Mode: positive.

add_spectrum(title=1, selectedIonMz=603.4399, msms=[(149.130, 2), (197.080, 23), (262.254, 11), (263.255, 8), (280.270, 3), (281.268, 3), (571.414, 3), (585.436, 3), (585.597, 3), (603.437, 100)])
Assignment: Precursor loses CH4O to 571.414. Retention time: 600 s.

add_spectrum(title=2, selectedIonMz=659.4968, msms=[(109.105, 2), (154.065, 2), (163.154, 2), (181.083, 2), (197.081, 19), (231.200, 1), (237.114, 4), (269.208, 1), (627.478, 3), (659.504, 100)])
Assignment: Candidate ion formulas, none certain: C39H67N2O6+, score 0.23. Retention time: 600 s.

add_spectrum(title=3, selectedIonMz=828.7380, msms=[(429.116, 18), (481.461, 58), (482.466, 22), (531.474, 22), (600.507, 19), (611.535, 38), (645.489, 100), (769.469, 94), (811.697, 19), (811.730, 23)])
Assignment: Ion formula probably C53H98NO5+. Another ion of the same compound would help confirm this. Retention time: 610 s.

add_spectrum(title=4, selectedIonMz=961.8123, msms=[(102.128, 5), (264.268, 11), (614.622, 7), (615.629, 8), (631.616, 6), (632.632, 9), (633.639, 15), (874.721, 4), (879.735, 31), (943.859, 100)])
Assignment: Ion formula probably C61H110NaO6+. Another ion of the same compound would help confirm this. Retention time: 621 s.

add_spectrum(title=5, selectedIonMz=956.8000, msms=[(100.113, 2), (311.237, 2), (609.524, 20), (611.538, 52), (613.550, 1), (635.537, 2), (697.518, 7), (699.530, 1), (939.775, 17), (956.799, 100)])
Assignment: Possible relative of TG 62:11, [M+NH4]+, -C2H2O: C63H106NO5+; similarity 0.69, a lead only. Precursor loses NH3 to 939.775. Retention time: 624 s.

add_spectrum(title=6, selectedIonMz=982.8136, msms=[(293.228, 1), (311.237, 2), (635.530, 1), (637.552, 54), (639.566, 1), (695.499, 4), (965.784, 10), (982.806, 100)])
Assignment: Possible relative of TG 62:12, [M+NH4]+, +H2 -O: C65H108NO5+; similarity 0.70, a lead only. Retention time: 632 s.

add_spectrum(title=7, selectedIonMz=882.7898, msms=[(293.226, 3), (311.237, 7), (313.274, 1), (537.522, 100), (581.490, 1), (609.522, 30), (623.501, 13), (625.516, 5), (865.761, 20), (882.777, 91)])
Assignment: Ion formula probably C57H104NO5+. Retention time: 638 s.
Annotated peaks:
- 311.237 = C22H31O+
- 537.522 = C35H69O3+
- 609.522 = C41H69O3+
- 625.516 = C41H69O4+
- 865.761 = C57H101O5+

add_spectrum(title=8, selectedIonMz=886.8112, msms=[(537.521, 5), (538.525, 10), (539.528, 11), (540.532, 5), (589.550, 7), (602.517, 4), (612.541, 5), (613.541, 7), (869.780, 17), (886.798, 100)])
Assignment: The ion is C57H106NO5+. The selected precursor is its M+2 isotope peak. Retention time: 638 s.

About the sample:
Organism: Mus musculus
Study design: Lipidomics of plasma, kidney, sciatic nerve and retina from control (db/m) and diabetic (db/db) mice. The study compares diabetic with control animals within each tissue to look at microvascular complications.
Genotype: db/db
Material: kidney
Health: diabetic
Enos background: +/+
Dataset: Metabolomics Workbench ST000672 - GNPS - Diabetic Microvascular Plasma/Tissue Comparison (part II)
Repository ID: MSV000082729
